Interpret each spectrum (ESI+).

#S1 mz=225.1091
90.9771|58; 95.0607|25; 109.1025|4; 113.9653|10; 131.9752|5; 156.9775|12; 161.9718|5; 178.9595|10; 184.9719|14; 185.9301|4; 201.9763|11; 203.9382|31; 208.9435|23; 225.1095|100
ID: Best ion formula, uncertain: C10H18NaO4+. A better scan would help confirm this. Some main peaks are unassigned, so the spectrum may be mixed. Observed at 45 s.

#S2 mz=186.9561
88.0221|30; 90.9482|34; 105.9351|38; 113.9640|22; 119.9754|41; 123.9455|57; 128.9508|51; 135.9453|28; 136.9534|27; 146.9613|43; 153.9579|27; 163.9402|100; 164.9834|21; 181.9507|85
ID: Likely inorganic or metal-containing ion. (p = 0.80). Observed at 45 s.

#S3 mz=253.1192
90.9773|25; 97.0659|6 [C6H9O+]; 109.1019|6 [C8H13+]; 121.0399|42 [C6H5N2O+]; 169.9342|6; 183.9137|7; 184.9941|6; 201.9252|6; 213.9223|73; 231.9376|16; 235.1078|100 [C12H15N2O3+ loss of H2O]; 236.1145|16; 236.9417|6; 253.1193|78 [C12H17N2O4+ precursor]
ID: C12H17N2O4+; most likely C12H16N2O4 as [M+H]+. No structure assigned. A better scan would help confirm this. (p = 0.73). Observed at 47 s.

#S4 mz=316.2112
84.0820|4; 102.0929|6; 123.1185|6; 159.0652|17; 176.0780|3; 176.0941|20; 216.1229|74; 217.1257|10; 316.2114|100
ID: Ranked ion formulas (unconfirmed): C16H30NO5+ (score 0.12, explains 28%). Observed at 48 s.

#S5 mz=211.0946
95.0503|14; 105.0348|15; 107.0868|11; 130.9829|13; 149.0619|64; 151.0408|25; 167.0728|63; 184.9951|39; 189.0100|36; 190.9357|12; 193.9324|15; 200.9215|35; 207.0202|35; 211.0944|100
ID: Best ion formula, uncertain: C9H16NaO4+. This spectrum alone may not be enough to confirm it. Some main peaks are unassigned, so the spectrum may be mixed. Observed at 48 s.

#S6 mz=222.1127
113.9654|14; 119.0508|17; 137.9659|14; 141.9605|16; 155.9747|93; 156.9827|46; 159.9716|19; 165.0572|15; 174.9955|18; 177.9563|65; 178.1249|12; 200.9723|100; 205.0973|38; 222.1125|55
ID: Best ion formula, uncertain: C12H16NO3+. This spectrum alone may not be enough to confirm it. Some main peaks are unassigned, so the spectrum may be mixed. Observed at 53 s.

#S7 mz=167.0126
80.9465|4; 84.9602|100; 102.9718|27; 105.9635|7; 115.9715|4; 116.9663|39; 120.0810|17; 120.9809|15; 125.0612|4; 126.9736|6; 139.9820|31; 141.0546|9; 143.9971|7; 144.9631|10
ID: Likely inorganic or metal-containing ion. (p = 0.80). Observed at 54 s.

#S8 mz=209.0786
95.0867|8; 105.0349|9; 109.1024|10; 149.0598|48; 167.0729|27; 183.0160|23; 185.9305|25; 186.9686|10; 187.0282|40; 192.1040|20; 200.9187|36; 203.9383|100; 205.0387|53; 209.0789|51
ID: Best ion formula, uncertain: C9H14NaO4+. A better scan would help confirm this. Some main peaks are unassigned, so the spectrum may be mixed. Observed at 55 s.

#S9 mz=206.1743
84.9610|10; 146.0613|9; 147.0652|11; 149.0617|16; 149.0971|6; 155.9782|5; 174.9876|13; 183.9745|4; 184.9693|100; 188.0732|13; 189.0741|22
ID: Best ion formula, uncertain: C10H24NO3+. A better scan would help confirm this. Some main peaks are unassigned, so the spectrum may be mixed. Observed at 55 s.

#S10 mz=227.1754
84.0458|3; 90.9771|8; 96.0812|16 [C6H10N+]; 113.1076|3 [C6H13N2+]; 114.0916|16 [C6H12NO+]; 118.0878|3; 163.9406|3; 167.0725|2; 183.1152|5; 200.9186|3; 203.9415|3; 209.1649|23 [C12H21N2O+ loss of H2O]; 210.1714|4; 227.1752|100 [C12H23N2O2+ precursor]
ID: Best ion formula, uncertain: C12H23N2O2+. (p = 0.77). Observed at 55 s.

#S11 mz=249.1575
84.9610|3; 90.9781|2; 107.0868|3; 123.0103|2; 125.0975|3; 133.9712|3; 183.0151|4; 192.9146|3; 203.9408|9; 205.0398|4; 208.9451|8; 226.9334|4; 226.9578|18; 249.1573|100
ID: Likely inorganic or metal-containing ion. (p = 0.80). Observed at 56 s.

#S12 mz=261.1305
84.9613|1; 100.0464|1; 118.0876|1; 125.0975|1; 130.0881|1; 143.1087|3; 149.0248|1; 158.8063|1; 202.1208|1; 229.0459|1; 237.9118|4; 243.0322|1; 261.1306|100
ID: The ion is C10H22NaO6+. This ion alone may not settle the call. Observed at 56 s.

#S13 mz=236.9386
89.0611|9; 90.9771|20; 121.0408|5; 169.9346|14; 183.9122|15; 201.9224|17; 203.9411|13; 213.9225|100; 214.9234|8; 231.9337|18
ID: Likely inorganic or metal-containing ion. (p = 0.80). Observed at 57 s.

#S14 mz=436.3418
149.0233|100 [C8H5O3+]; 150.0288|11; 167.0360|20
ID: C26H46NO4+; most likely C26H42O4 as [M+NH4]+. No structure assigned. Class: Benzene and substituted derivatives. A better scan would help confirm this. (p = 0.87). Observed at 57 s.
Chance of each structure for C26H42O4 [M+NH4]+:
- Dinonyl phthalate, CCCCCCCCCOC(=O)c1ccccc1C(=O)OCCCCCCCCC: 0.10
- Octyl decyl phthalate, CCCCCCCCCCOC(=O)c1ccccc1C(=O)OCCCCCCCC: 0.05
- 1-O-heptyl 2-O-undecyl benzene-1,2-dicarboxylate, CCCCCCCCCCCOC(=O)c1ccccc1C(=O)OCCCCCCC: 0.03
- bis(2-ethylheptyl) benzene-1,2-dicarboxylate, CCCCCC(CC)COC(=O)c1ccccc1C(=O)OCC(CC)CCCCC: 0.03
- none of these: 0.79

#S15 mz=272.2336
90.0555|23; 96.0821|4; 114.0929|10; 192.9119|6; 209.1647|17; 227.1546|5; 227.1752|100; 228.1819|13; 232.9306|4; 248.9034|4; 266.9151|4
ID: Ranked ion formulas (unconfirmed): C14H30N3O2+ (score 0.08, explains 36%). Precursor loses C2H7N to 227.1752. Low-mass fragments fit 90.0555 C3H8NO2+. Observed at 58 s.

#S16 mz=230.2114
84.0456|2; 84.9609|3; 90.0928|22; 113.0614|6; 118.0874|2 [C5H12NO2+]; 130.1227|40 [C7H16NO+]; 164.9852|2; 170.0275|3; 188.0397|8; 192.9122|3; 208.9591|3; 210.9238|2; 214.0186|3; 230.2113|100 [C13H28NO2+ precursor]
ID: C13H28NO2+; most likely C13H27NO2 as [M+H]+. No structure assigned. (p = 0.80). Observed at 59 s.
Chance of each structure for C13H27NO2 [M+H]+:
- 1-(2-hydroxybutyl)-2,2,6,6-tetramethylpiperidin-4-ol, CCC(O)CN1C(C)(C)CC(O)CC1(C)C: 0.07
- 1-(4-hydroxybutyl)-2,2,6,6-tetramethylpiperidin-4-ol, CC1(C)CC(O)CC(C)(C)N1CCCCO: 0.03
- none of these: 0.90

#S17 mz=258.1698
81.0705|6 [C6H9+]; 84.0813|4; 95.0868|1; 123.1170|24 [C9H15+]; 124.1203|2; 140.0681|7; 140.1433|4; 258.1698|100 [C13H24NO4+ precursor]
ID: C13H24NO4+; most likely C13H20O4 as [M+NH4]+. No structure assigned. (p = 0.78). Observed at 60 s.

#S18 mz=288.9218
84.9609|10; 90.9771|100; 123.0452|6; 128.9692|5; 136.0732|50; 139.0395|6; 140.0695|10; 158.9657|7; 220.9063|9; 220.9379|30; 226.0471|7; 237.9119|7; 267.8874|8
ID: Likely inorganic or metal-containing ion. (p = 0.65). Observed at 61 s.

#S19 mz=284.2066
89.0602|61 [C4H9O2+]; 133.0860|51 [C6H13O3+]; 177.1129|11; 216.9904|9; 239.1488|100 [C10H23O6+ loss of C2H7N]; 240.1559|12; 240.2363|6; 279.0162|5; 279.9718|5
ID: C12H30NO6+; most likely C12H26O6 as [M+NH4]+. No structure assigned. A better scan would help confirm this. (p = 0.71). Observed at 63 s.

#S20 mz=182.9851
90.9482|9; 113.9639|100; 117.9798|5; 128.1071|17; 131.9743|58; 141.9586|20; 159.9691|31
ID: Likely inorganic or metal-containing ion. (p = 0.80). Observed at 64 s.

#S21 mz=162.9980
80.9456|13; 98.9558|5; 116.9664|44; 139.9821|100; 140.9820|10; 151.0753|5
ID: Likely inorganic or metal-containing ion. (p = 0.80). Observed at 64 s.

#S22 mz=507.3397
102.0920|22 [C5H12NO+]; 128.1087|12; 184.1696|100 [C11H22NO+]; 185.1754|11; 324.1821|5 [C17H26NO5+]; 507.3401|75 [C26H48N2NaO6+ precursor]
ID: [M+Na]+ of C26H48N2O6; best candidate, uncertain: CC1(C)CC(OC(=O)CCC(=O)OC2CC(C)(C)N(CCO)C(C)(C)C2)CC(C)(C)N1CCO. This ion alone may not settle the call. (p = 0.67). Observed at 66 s.

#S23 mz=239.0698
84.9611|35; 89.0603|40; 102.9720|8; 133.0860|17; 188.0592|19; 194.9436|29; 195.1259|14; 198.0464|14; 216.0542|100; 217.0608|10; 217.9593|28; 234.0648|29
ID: Likely calcium adduct ion: CaC9H15N2O3+. (p = 0.63). Observed at 66 s.

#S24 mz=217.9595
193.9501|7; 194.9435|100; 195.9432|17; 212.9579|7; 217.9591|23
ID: Likely inorganic or metal-containing ion. (p = 0.80). Observed at 70 s.

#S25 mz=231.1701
84.9609|7; 107.0860|29 [C8H11+]; 125.0963|69 [C8H13O+]; 126.1013|4; 166.9828|5; 170.0284|7; 174.1291|6; 176.9406|4; 186.1125|100 [C9H16NO3+ loss of C2H7N]; 187.1173|8; 188.0386|5; 192.9122|7; 208.9597|15; 214.0192|5
ID: Best ion formula, uncertain: C11H23N2O3+. (p = 0.83). Observed at 70 s.

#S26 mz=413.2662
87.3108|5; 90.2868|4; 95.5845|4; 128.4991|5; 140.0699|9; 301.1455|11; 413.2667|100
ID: Best ion formula, uncertain: C24H38NaO4+. A better scan would help confirm this. Observed at 71 s.

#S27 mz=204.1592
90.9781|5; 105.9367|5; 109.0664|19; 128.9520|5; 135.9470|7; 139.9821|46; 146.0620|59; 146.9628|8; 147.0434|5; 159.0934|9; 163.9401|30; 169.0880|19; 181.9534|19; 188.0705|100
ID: Best ion formula, uncertain: C10H22NO3+. This spectrum alone may not be enough to confirm it. Some main peaks are unassigned, so the spectrum may be mixed. Observed at 72 s.

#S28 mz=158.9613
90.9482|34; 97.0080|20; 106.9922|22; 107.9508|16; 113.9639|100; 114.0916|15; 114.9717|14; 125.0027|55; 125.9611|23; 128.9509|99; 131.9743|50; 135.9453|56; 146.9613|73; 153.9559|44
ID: Likely inorganic or metal-containing ion. (p = 0.80). Observed at 74 s.

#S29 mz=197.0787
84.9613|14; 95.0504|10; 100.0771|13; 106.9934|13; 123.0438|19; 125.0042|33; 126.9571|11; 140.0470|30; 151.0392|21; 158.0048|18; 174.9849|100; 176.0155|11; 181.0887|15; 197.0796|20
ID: Best ion formula, uncertain: C8H14NaO4+. Some main peaks are unassigned, so the spectrum may be mixed. Observed at 75 s.

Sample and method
Species: Homo sapiens
Acquired on: Q Exactive
Preparation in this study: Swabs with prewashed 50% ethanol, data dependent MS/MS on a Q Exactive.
Material: skin or object surface swab
Extract: 50% ethanol swab
Dataset: MS Group 4 Person 4.1 through 4.4
Accession: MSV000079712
